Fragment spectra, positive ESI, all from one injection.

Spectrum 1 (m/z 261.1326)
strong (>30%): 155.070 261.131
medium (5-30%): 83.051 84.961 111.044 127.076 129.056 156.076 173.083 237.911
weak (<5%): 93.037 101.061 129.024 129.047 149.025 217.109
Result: Reads as magnesium adduct ion (MgC12H19N3O2+). Estimated probability 0.65. RT = 1.9 min

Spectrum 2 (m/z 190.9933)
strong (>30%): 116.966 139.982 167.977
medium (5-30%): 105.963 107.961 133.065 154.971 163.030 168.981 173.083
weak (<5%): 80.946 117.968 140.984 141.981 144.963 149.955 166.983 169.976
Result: Reads as inorganic or metal-containing ion. Estimated probability 0.80. RT = 1.9 min

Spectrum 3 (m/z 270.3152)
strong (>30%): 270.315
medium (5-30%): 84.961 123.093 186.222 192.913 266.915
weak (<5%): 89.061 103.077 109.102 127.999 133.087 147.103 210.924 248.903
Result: Best ion formula, uncertain: C18H40N+. A better scan would help confirm this. RT = 1.9 min

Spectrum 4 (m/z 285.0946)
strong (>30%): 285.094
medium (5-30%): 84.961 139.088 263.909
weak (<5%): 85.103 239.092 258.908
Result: Best ion formula, uncertain: C11H18NaO7+. This ion alone may not settle the call. RT = 1.9 min

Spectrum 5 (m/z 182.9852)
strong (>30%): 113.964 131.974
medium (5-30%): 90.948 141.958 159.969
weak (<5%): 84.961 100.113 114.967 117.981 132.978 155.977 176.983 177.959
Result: Reads as inorganic or metal-containing ion. Estimated probability 0.80. RT = 1.9 min

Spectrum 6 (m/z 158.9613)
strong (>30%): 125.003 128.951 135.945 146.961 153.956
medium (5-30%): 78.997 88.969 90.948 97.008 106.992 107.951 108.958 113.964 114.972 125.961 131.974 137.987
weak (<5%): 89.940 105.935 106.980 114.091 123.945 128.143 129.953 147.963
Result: Reads as inorganic or metal-containing ion. Estimated probability 0.80. RT = 1.9 min

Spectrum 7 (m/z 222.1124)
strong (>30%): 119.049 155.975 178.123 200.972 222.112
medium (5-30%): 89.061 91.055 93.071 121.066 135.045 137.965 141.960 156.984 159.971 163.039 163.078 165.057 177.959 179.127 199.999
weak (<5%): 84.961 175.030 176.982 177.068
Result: The ion is C12H16NO3+. RT = 1.9 min

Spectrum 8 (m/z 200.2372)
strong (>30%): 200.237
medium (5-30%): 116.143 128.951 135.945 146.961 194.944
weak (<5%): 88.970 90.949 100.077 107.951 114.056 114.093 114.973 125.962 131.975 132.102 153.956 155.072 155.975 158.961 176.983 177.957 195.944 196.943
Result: The ion is C13H30N+. A better scan would help confirm this. RT = 1.9 min

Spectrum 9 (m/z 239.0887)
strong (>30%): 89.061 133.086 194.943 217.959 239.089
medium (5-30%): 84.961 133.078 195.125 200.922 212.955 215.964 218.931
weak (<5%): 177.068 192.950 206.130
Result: Best ion formula, uncertain: C10H16NaO5+. This ion alone may not settle the call. RT = 2.0 min

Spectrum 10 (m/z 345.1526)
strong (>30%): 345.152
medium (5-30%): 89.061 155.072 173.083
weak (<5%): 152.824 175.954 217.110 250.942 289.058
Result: Tentatively bis[2-(2-hydroxyethoxy)ethyl] hexanedioate, O=C(CCCCC(=O)OCCOCCO)OCCOCCO (C14H26O8, [M+Na]+). This ion alone may not settle the call. Estimated probability 0.56. RT = 2.0 min.
Fragment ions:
89.061 = C4H9O2+
155.072 = C8H11O3+ (C6H15NaO5 lost)
173.083 = C8H13O4+ (C6H13NaO4 lost)
217.110 = C10H17O5+ (C4H9NaO3 lost)
345.152 = C14H26NaO8+ precursor

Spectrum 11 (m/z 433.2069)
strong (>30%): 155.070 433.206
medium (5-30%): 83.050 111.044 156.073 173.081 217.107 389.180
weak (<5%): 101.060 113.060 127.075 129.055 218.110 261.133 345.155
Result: Tentatively 1,4,7,14,17,20-hexaoxacyclohexacosane-8,13,21,26-tetrone, O=C1CCCCC(=O)OCCOCCOC(=O)CCCCC(=O)OCCOCCO1 (C20H32O10, [M+H]+). Likely class: Carboxylic acids and derivatives. Estimated probability 0.67. RT = 2.0 min.
Possible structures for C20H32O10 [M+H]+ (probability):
1,4,7,14,17,20-hexaoxacyclohexacosane-8,13,21,26-tetrone, O=C1CCCCC(=O)OCCOCCOC(=O)CCCCC(=O)OCCOCCO1 (0.67)
something else (0.33)
Fragment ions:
83.050 = C5H7O+
111.044 = C6H7O2+
127.075 = C7H11O2+
129.055 = C6H9O3+
155.070 = C8H11O3+
173.081 = C8H13O4+
217.107 = C10H17O5+
389.180 = C18H29O9+ (C2H4O lost)
433.206 = C20H33O10+ precursor

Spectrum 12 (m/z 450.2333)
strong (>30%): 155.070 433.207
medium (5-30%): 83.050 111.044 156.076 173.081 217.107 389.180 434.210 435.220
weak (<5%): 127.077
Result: [M+NH4]+ of C20H32O10, probably 1,4,7,14,17,20-hexaoxacyclohexacosane-8,13,21,26-tetrone, O=C1CCCCC(=O)OCCOCCOC(=O)CCCCC(=O)OCCOCCO1. Likely class: Carboxylic acids and derivatives. Estimated probability 0.74. RT = 2.0 min.
Possible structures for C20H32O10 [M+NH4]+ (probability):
1,4,7,14,17,20-hexaoxacyclohexacosane-8,13,21,26-tetrone, O=C1CCCCC(=O)OCCOCCOC(=O)CCCCC(=O)OCCOCCO1 (0.74)
something else (0.26)
Fragment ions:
83.050 = C5H7O+
111.044 = C6H7O2+
155.070 = C8H11O3+
173.081 = C8H13O4+
217.107 = C10H17O5+
389.180 = C18H29O9+ (C2H7NO lost)
433.207 = C20H33O10+ (NH3 lost)

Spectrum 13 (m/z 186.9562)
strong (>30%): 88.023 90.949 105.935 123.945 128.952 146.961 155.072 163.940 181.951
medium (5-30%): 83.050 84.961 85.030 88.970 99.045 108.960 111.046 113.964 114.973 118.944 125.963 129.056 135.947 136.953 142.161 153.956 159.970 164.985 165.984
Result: Reads as inorganic or metal-containing ion. Estimated probability 0.80. RT = 2.0 min

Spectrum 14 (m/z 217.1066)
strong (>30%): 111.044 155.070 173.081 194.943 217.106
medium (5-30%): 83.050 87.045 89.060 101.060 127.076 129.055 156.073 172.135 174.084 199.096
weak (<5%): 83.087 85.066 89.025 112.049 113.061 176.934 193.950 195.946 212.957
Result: Best ion formula, uncertain: C10H17O5+. Estimated probability 0.86. RT = 2.0 min.
Fragment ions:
83.050 = C5H7O+ (C5H10O4 lost)
87.045 = C4H7O2+ (C6H10O3 lost)
89.060 = C4H9O2+ (C6H8O3 lost)
101.060 = C5H9O2+ (C5H8O3 lost)
111.044 = C6H7O2+ (C4H10O3 lost)
127.076 = C7H11O2+ (C3H6O3 lost)
129.055 = C6H9O3+ (C4H8O2 lost)
155.070 = C8H11O3+ (C2H6O2 lost)
173.081 = C8H13O4+ (C2H4O lost)
199.096 = C10H15O4+ (H2O lost)
217.106 = C10H17O5+ precursor

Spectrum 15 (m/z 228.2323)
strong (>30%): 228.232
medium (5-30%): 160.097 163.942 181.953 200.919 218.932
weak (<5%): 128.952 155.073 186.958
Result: Reads as inorganic or metal-containing ion. Estimated probability 0.80. RT = 2.0 min

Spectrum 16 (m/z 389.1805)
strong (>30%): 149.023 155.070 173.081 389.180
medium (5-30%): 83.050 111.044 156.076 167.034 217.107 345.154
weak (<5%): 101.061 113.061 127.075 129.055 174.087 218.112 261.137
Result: Tentatively 1,4,7,14,17-pentaoxacyclotricosane-8,13,18,23-tetrone, O=C1CCCCC(=O)OCCOC(=O)CCCCC(=O)OCCOCCO1 (C18H28O9, [M+H]+). Estimated probability 0.65. RT = 2.0 min.
Possible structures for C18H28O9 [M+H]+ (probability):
1,4,7,14,17-pentaoxacyclotricosane-8,13,18,23-tetrone, O=C1CCCCC(=O)OCCOC(=O)CCCCC(=O)OCCOCCO1 (0.65)
something else (0.35)
Fragment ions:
83.050 = C5H7O+
111.044 = C6H7O2+
127.075 = C7H11O2+
129.055 = C6H9O3+
149.023 = C8H5O3+
155.070 = C8H11O3+
167.034 = C8H7O4+
173.081 = C8H13O4+
217.107 = C10H17O5+ (C8H12O4 lost)
345.154 = C16H25O8+ (C2H4O lost)
389.180 = C18H29O9+ precursor

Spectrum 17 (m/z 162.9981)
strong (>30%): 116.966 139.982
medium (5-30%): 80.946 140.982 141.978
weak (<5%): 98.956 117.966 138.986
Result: Reads as inorganic or metal-containing ion. Estimated probability 0.80. RT = 2.0 min

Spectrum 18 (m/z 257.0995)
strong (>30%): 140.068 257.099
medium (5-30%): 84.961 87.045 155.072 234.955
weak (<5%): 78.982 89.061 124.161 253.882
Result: Best ion formula, uncertain: C10H18NaO6+. This ion alone may not settle the call. RT = 2.0 min

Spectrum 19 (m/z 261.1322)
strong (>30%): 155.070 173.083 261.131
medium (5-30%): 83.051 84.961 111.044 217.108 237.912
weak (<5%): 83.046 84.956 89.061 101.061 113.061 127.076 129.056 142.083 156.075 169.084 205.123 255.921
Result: Reads as magnesium adduct ion (MgC12H19N3O2+). Estimated probability 0.65. RT = 2.0 min

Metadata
MS platform: Q Exactive
Preparation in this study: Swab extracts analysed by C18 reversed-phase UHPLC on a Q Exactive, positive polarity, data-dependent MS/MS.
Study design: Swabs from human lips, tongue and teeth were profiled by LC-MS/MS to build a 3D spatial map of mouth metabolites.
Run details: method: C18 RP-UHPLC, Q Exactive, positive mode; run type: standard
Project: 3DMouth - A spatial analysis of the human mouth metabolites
Tags: Human, Swab, Mouth, Teeth
MassIVE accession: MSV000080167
